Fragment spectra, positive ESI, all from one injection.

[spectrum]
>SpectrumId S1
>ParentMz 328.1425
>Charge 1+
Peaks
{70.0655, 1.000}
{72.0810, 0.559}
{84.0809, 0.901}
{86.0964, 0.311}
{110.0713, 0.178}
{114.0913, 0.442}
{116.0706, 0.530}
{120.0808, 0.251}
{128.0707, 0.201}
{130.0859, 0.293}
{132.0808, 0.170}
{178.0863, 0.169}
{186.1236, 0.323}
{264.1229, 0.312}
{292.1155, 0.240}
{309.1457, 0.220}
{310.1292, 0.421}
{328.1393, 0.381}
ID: Fragments with one fitting formula: 132.0808 C9H10N+, 120.0808 C8H10N+, 116.0706 C5H10NO2+, 86.0964 C5H12N+, 84.0809 C5H10N+, 72.0810 C4H10N+, 70.0655 C4H8N+. Tentative formulas, best first: C15H23ClN3O3+, score 0.08. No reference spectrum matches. Observed at 0.6 min.

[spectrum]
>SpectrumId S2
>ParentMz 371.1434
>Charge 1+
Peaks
{70.0655, 0.712} = C4H8N+
{72.0810, 0.211} = C4H10N+
{84.0443, 0.247} = C4H6NO+
{84.0809, 0.698} = C5H10N+
{86.0965, 0.173} = C5H12N+
{97.0284, 0.275} = C5H5O2+
{114.0663, 0.189}
{116.0706, 0.849} = C5H10NO2+
{127.0390, 0.162} = C6H7O3+
{128.0705, 0.331} = C6H10NO2+
{130.0863, 0.151} = C6H12NO2+
{136.0755, 0.167} = C8H10NO+
{162.0546, 0.155} = C9H8NO2+
{164.0706, 0.552} = C9H10NO2+
{182.0805, 0.204} = C9H12NO3+
{192.0652, 0.466} = C10H10NO3+
{227.1026, 1.000} = C10H15N2O4+
{353.1288, 0.170}
ID: Ion formula probably C16H23N2O8+. Estimated probability 0.50. Observed at 0.6 min.

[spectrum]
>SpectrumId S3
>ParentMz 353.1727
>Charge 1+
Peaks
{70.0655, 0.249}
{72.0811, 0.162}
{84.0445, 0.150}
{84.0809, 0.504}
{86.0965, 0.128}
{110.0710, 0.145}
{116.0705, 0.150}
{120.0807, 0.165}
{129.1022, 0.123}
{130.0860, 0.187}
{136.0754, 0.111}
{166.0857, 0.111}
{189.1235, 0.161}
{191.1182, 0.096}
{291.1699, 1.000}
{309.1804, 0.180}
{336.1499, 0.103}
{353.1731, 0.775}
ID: Fragments with one fitting formula: 120.0807 C8H10N+, 116.0705 C5H10NO2+, 86.0965 C5H12N+, 84.0809 C5H10N+, 84.0445 C4H6NO+, 72.0811 C4H10N+, 70.0655 C4H8N+. Tentative formulas, best first: C14H29N2O6S+, score 0.50; C17H25N2O6+, score 0.13. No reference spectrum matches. Observed at 0.5 min.

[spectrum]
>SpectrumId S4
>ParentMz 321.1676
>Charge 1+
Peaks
{60.0561, 1.000}
{70.0654, 0.256} = C4H8N+
{72.0810, 0.073} = C4H10N+
{84.0809, 0.186} = C5H10N+
{86.0349, 0.116}
{86.0965, 0.101} = C5H12N+
{99.0917, 0.146} = C5H11N2+
{113.0709, 0.149} = C5H9N2O+
{116.0706, 0.089} = C5H10NO2+
{164.0705, 0.204} = C9H10NO2+
{173.1288, 0.070} = C8H17N2O2+
{193.0972, 0.101} = C10H13N2O2+
{217.1088, 0.065}
{219.0770, 0.182} = C11H11N2O3+
{219.1124, 0.173} = C12H15N2O2+
{236.1392, 0.571}
{237.1425, 0.090}
{262.1177, 0.155}
ID: Ion formula probably C13H25N2O7+. A better scan would help confirm this. Estimated probability 0.76. Observed at 0.6 min.

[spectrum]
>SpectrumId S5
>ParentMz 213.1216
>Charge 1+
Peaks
{70.0654, 0.091} = C4H8N+
{72.0811, 0.062} = C4H10N+
{84.0809, 0.244} = C5H10N+
{87.0442, 0.126} = C4H7O2+
{121.0759, 0.101} = C7H9N2+ (C3H8O3 lost)
{126.0549, 0.208} = C6H8NO2+ (C4H9NO lost)
{133.0760, 0.107} = C8H9N2+ (C2H8O3 lost)
{152.0706, 0.059} = C8H10NO2+ (C2H7NO lost)
{159.0919, 0.085} = C10H11N2+ (3 H2O lost)
{166.0496, 0.071}
{167.1292, 0.675}
{168.0655, 0.057} = C8H10NO3+ (C2H7N lost)
{177.1022, 0.711} = C10H13N2O+ (2 H2O lost)
{178.1050, 0.074}
{195.1127, 1.000} = C10H15N2O2+ (H2O lost)
{196.0600, 0.066}
{196.1158, 0.131}
{213.1231, 0.608} = C10H17N2O3+ (precursor)
ID: Ion formula probably C10H17N2O3+. A better scan would help confirm this. Estimated probability 0.63. Observed at 0.6 min.

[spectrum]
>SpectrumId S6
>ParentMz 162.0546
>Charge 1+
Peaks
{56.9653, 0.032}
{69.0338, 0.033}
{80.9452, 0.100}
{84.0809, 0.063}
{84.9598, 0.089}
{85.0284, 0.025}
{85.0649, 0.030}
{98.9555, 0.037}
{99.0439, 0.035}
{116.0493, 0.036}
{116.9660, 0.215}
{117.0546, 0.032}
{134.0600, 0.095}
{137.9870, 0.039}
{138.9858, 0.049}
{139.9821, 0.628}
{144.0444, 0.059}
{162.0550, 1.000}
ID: Composition C9H8NO2+; not identified further. A better scan would help confirm this. Observed at 0.5 min.

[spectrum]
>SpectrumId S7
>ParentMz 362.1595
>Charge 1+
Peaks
{56.0499, 0.071} = C3H6N+
{70.0290, 0.080} = C3H4NO+
{70.0654, 0.163} = C4H8N+
{72.0808, 0.068} = C4H10N+
{84.0809, 0.211} = C5H10N+
{86.0965, 0.280} = C5H12N+
{104.0529, 0.057}
{110.0714, 0.060}
{111.0438, 0.067} = C6H7O2+
{116.0706, 0.101} = C5H10NO2+
{130.0861, 0.073} = C6H12NO2+
{201.1233, 0.084}
{202.0856, 0.061} = C12H12NO2+
{262.1075, 0.099} = C14H16NO4+
{268.0933, 0.064}
{301.1299, 0.201}
{302.1335, 0.062}
{362.1609, 1.000} = C19H24NO6+ (precursor)
ID: Ion formula probably C19H24NO6+. Estimated probability 0.56. Observed at 0.6 min.
Candidates for C19H23NO6 [M+H]+, with the chance of each: Cc1cc2c(O)c3c(=O)ccoc3c(OCC(O)CNCC(C)C)c2o1: 35%; something else: 65%

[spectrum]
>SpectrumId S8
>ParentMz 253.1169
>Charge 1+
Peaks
{70.0655, 0.791} = C4H8N+
{72.0811, 0.165} = C4H10N+
{84.0809, 0.570} = C5H10N+
{86.0966, 0.227} = C5H12N+
{104.1070, 0.282} = C5H14NO+
{120.0807, 0.164} = C8H10N+
{121.0648, 0.489} = C8H9O+
{130.0863, 0.152} = C6H12NO2+
{136.0758, 0.163} = C8H10NO+
{137.0457, 1.000}
{138.0184, 0.320} = C6H4NO3+
{153.1010, 0.231}
{195.1126, 0.188} = C10H15N2O2+ (H3NaO2 lost)
{207.1125, 0.173}
{234.1249, 0.157}
{235.1437, 0.151}
{236.0915, 0.173}
{253.1175, 0.785} = C10H18N2NaO4+ (precursor)
ID: Ion formula probably C10H18N2NaO4+. A better scan would help confirm this. Estimated probability 0.62. Observed at 0.6 min.
Candidates for C10H18N2O4 [M+Na]+, with the chance of each: N,N'-Diacetyl-lysine, CC(=O)NCCCCC(NC(C)=O)C(=O)O: 24%; something else: 76%

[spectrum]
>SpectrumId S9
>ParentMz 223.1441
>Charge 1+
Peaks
{55.0547, 0.278} = C4H7+
{58.0656, 0.253} = C3H8N+
{83.0492, 0.147} = C5H7O+
{84.0809, 0.171} = C5H10N+
{93.0698, 0.208} = C7H9+
{101.0597, 0.543} = C5H9O2+
{108.0444, 0.186} = C6H6NO+
{119.0491, 0.219} = C8H7O+
{121.0647, 0.185} = C8H9O+
{123.0916, 0.703} = C7H11N2+
{132.0807, 0.236} = C9H10N+ (C3H9NO2 lost)
{162.0549, 0.349}
{165.0547, 0.332}
{178.0500, 0.302}
{178.0862, 0.547} = C10H12NO2+ (C2H7N lost)
{178.1222, 0.167} = C11H16NO+ (CH3NO lost)
{206.0451, 0.180}
{223.1439, 1.000} = C12H19N2O2+ (precursor)
ID: Composition C12H19N2O2+; not identified further. A better scan would help confirm this. Estimated probability 0.90. Observed at 0.6 min.

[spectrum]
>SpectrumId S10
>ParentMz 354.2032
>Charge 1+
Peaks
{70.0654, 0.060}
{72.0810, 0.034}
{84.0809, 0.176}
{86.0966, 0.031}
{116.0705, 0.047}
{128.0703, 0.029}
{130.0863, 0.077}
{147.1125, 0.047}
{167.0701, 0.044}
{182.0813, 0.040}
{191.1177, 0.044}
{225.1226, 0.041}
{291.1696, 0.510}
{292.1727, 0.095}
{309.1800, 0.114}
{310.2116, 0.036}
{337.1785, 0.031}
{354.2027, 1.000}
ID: Tentative formulas, best first: C17H28N3O5+, score 0.51. If right, neutral C17H27N3O5, [M+H]+. Assuming C17H28N3O5+: fragment formulas: 310.2116 C16H28N3O3+, 309.1800 C16H25N2O4+, 291.1696 C16H23N2O3+, 225.1226 C11H17N2O3+, 191.1177 C11H15N2O+, 182.0813 C9H12NO3+, 167.0701 C9H11O3+, 147.1125 C6H15N2O2+, 130.0863 C6H12NO2+, 128.0703 C6H10NO2+, 116.0705 C5H10NO2+, 86.0966 C5H12N+, 84.0809 C5H10N+, 72.0810 C4H10N+, 70.0654 C4H8N+. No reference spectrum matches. Observed at 0.6 min.

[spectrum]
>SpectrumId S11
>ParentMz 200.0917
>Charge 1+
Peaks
{74.0967, 0.120}
{82.0653, 0.156} = C5H8N+
{84.0810, 0.106} = C5H10N+
{86.0966, 0.151} = C5H12N+
{94.0652, 0.249} = C6H8N+
{108.0808, 0.097} = C7H10N+ (C2H4O4 lost)
{112.0758, 0.083} = C6H10NO+ (C3H4O3 lost)
{120.0808, 0.120} = C8H10N+ (CH4O4 lost)
{122.0601, 0.136} = C7H8NO+ (C2H6O3 lost)
{128.9508, 0.148}
{136.0756, 0.170} = C8H10NO+ (CH2O2 + H2O lost)
{140.0706, 0.322} = C7H10NO2+ (C2H4O2 lost)
{146.9613, 0.104}
{154.0863, 0.364} = C8H12NO2+ (CH2O2 lost)
{156.1020, 1.000} = C8H14NO2+ (CO2 lost)
{157.1059, 0.129}
{182.0811, 0.462} = C9H12NO3+ (H2O lost)
{200.0914, 0.362} = C9H14NO4+ (precursor)
ID: Likely formula C9H13NO4 ([M+H]+, ion C9H14NO4+). A better scan would help confirm this. Estimated probability 0.77. Observed at 0.6 min.
Candidates for C9H13NO4 [M+H]+, with the chance of each: Anticapsin, NC(CC1CCC(=O)C2OC12)C(=O)O: 7%; 2-(4-acetyl-5-methyl-2-oxopyrrolidin-3-yl)acetic acid, CC(=O)C1C(C)NC(=O)C1CC(=O)O: 4%; something else: 89%

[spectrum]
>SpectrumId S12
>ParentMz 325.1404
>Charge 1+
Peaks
{60.0560, 0.120}
{70.0654, 0.387} = C4H8N+
{72.0812, 0.208} = C4H10N+
{84.0445, 0.091} = C4H6NO+
{84.0809, 0.650} = C5H10N+
{86.0966, 0.203} = C5H12N+
{110.0714, 0.125}
{116.0705, 0.167} = C5H10NO2+
{130.0862, 0.205} = C6H12NO2+
{136.0754, 0.109} = C8H10NO+
{148.1118, 0.122} = C10H14N+
{180.0655, 0.088} = C9H10NO3+
{195.1129, 0.091} = C10H15N2O2+
{209.1290, 0.126} = C11H17N2O2+
{235.1077, 0.107} = C12H15N2O3+ (C3H6O3 lost)
{236.1268, 0.113} = C13H18NO3+ (C2H3NO3 lost)
{307.1281, 0.424} = C15H19N2O5+ (H2O lost)
{325.1396, 1.000} = C15H21N2O6+ (precursor)
ID: Likely formula C15H20N2O6 ([M+H]+, ion C15H21N2O6+). A better scan would help confirm this. Estimated probability 0.73. Observed at 0.5 min.

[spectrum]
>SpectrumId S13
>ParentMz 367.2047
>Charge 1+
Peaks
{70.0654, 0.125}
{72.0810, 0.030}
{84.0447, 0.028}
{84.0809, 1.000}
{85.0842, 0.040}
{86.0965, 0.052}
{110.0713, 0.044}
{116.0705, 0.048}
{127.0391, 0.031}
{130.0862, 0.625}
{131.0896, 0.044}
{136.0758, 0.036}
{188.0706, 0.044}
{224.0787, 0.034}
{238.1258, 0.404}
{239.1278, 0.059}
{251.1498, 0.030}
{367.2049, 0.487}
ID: Fragments with one fitting formula: 86.0965 C5H12N+, 84.0809 C5H10N+, 70.0654 C4H8N+. Tentative formulas, best first: C19H31N2O3S+, score 0.21. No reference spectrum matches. Observed at 0.6 min.

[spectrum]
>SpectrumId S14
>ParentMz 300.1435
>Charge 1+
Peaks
{70.0654, 1.000} = C4H8N+
{72.0811, 0.281} = C4H10N+
{84.0809, 0.894} = C5H10N+
{86.0602, 0.143} = C4H8NO+
{86.0966, 0.316} = C5H12N+
{111.0440, 0.163} = C6H7O2+
{114.0663, 0.342}
{116.0706, 0.551} = C5H10NO2+
{128.0706, 0.132} = C6H10NO2+
{129.1021, 0.135}
{130.0862, 0.175} = C6H12NO2+
{150.0549, 0.202} = C8H8NO2+
{178.0862, 0.124} = C10H12NO2+
{238.1205, 0.168}
{255.1706, 0.210}
{269.1242, 0.187}
{282.0969, 0.192}
{300.1443, 0.837} = C14H22NO6+ (precursor)
ID: Ion formula probably C14H22NO6+. Another ion of the same compound would help confirm this. Estimated probability 0.67. Observed at 0.5 min.

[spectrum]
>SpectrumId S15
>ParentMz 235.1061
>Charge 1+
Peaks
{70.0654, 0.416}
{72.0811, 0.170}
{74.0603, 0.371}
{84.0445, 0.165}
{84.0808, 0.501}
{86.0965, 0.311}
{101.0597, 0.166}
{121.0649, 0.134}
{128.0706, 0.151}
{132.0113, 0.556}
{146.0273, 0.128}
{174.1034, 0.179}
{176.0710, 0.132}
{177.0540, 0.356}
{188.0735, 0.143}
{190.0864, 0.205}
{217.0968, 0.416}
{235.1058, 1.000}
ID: Losses from the precursor: H2O to 217.0968. Fragments with one fitting formula: 86.0965 C5H12N+, 84.0808 C5H10N+, 84.0445 C4H6NO+, 74.0603 C3H8NO+, 72.0811 C4H10N+, 70.0654 C4H8N+. No formula scored well. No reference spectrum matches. Observed at 0.6 min.

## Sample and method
Organism: Mus musculus
Instrument: Q Exactive
Preparation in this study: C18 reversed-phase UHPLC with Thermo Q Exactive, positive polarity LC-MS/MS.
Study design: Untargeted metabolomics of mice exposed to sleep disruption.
Strain: C57BL/6N
Method: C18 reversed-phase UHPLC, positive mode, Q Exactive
Treatment: sleep disruption (group not specified)
Title: ONR MouseStudy
